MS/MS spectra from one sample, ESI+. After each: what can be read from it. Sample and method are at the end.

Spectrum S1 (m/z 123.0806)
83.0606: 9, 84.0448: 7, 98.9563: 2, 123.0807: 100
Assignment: Ion C8H11O+, likely [M+H]+ of C8H10O; structure open. Retention 5.7 min.

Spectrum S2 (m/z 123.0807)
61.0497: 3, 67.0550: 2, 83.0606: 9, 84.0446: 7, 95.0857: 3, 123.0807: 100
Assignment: The ion is C8H11O+. Retention 5.7 min.

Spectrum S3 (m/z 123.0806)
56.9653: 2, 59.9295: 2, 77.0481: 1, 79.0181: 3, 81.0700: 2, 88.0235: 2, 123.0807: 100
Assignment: Ion C8H11O+, likely [M+H]+ of C8H10O; structure open. Retention 5.8 min.

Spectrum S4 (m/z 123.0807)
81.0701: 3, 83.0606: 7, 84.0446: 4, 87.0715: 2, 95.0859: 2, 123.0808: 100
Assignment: Ion C8H11O+, likely [M+H]+ of C8H10O; structure open. Retention 5.8 min.

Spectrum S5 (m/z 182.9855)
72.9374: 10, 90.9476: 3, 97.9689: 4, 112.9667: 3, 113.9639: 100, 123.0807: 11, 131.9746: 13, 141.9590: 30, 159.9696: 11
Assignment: Reads as inorganic or metal-containing ion. Retention 5.8 min.

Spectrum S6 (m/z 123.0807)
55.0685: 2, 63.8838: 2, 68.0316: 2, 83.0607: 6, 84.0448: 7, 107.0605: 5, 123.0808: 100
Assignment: The ion is C8H11O+. A better scan would help confirm this. Retention 5.9 min.

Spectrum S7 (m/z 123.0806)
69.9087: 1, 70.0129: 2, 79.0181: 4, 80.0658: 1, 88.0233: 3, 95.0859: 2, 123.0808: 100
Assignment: The ion is C8H11O+. May be an in-source fragment. Retention 6.0 min.

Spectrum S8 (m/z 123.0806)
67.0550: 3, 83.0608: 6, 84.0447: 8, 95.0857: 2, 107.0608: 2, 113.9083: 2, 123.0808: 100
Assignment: The ion is C8H11O+. A better scan would help confirm this. Retention 6.0 min.

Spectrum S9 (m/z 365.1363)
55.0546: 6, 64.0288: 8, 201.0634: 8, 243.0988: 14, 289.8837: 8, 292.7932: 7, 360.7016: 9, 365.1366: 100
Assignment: Tentative composition C20H22NaO5+. Retention 6.0 min.

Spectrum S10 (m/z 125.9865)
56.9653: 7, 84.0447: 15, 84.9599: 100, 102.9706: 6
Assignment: Reads as calcium adduct ion (CaC3H4NO2+). Retention 6.0 min.

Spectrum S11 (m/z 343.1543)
62.9823: 6, 105.0337: 76 [C7H5O+], 106.0370: 13, 163.0756: 100 [C10H11O2+ (loss of C10H12O3)], 164.0790: 24
Assignment: Tentatively Di(propylene glycol) dibenzoate, CC(COCC(C)OC(=O)c1ccccc1)OC(=O)c1ccccc1 (C20H22O5, [M+H]+). Class: Benzene and substituted derivatives. Retention 6.0 min.
Candidates for C20H22O5 [M+H]+, with the chance of each: Di(propylene glycol) dibenzoate, CC(COCC(C)OC(=O)c1ccccc1)OC(=O)c1ccccc1, p=60% | 2-(2-benzoyloxypropoxy)propyl benzoate, CC(COC(=O)c1ccccc1)OCC(C)OC(=O)c1ccccc1, p=11% | 3-(3-benzoyloxypropoxy)propyl benzoate, O=C(OCCCOCCCOC(=O)c1ccccc1)c1ccccc1, p=10% | 2-(1-benzoyloxypropan-2-yloxy)propyl benzoate, CC(COC(=O)c1ccccc1)OC(C)COC(=O)c1ccccc1, p=9% | something else, p=10%

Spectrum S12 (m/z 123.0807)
51.0063: 1, 67.0546: 1 [C5H7+ (loss of C3H4O)], 79.0182: 6 [C5H3O+ (loss of C3H8)], 80.0936: 2, 81.0700: 2 [C6H9+ (loss of C2H2O)], 88.0234: 3, 123.0808: 100 [precursor]
Assignment: Ion C8H11O+, likely [M+H]+ of C8H10O; structure open. Retention 6.1 min.
Candidates for C8H10O [M+H]+, with the chance of each: 4-Methylbenzyl alcohol, Cc1ccc(CO)cc1, p=5% | 3-methylbenzyl alcohol, Cc1cccc(CO)c1, p=4% | Benzyl methyl ether, COCc1ccccc1, p=4% | C=C1CC2C=CC1C2O (in silico), p=3% | something else, p=84%

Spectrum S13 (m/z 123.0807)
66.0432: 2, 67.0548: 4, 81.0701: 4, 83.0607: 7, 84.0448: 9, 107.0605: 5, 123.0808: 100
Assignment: Ion C8H11O+, likely [M+H]+ of C8H10O; structure open. Retention 6.1 min.

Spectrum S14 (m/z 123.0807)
81.0704: 2 [C6H9+ (loss of C2H2O)], 95.0855: 2 [C7H11+ (loss of CO)], 123.0807: 100 [precursor]
Assignment: Ion C8H11O+, likely [M+H]+ of C8H10O; structure open. Retention 6.2 min.
Candidates for C8H10O [M+H]+, with the chance of each: 2,6-Xylenol, Cc1cccc(C)c1O, p=14% | 2,3-dimethylphenol, Cc1cccc(O)c1C, p=5% | 2,4-dimethylphenol, Cc1ccc(O)c(C)c1, p=4% | 3,4-Xylenol, Cc1ccc(O)cc1C, p=4% | 2-Methylbenzyl alcohol, Cc1ccccc1CO, p=4% | something else, p=69%

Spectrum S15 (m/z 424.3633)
89.0598: 100, 90.0630: 3, 133.0863: 68, 151.0968: 5 [C6H15O4+], 177.1126: 8, 195.1226: 6 [C8H19O5+], 239.1489: 23 [C10H23O6+ (loss of C12H27N)]
Assignment: Likely Laureth-5, CCCCCCCCCCCCOCCOCCOCCOCCOCCO or a close isomer (C22H46O6, [M+NH4]+). Class: Organooxygen compounds. Retention 6.4 min.
Candidates for C22H46O6 [M+NH4]+, with the chance of each: Laureth-5, CCCCCCCCCCCCOCCOCCOCCOCCOCCO, p=49% | CCCCCCCCCCC(C)OCCOCCOCCOCCOCCO, p=17% | CCCCCCCCCC(CC)OCCOCCOCCOCCOCCO, p=9% | CCCCCCCC(CCCC)OCCOCCOCCOCCOCCO, p=4% | something else, p=21%

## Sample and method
Organism or sample type: Homo sapiens
MS platform: Q Exactive
Preparation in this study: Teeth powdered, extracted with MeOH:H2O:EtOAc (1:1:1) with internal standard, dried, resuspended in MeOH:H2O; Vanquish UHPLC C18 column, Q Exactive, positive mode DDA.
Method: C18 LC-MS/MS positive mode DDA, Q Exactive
Treatment: no bleaching (control)
Material: tooth crown (enamel and dentin)
Title: phase 3 300 human teeth samples
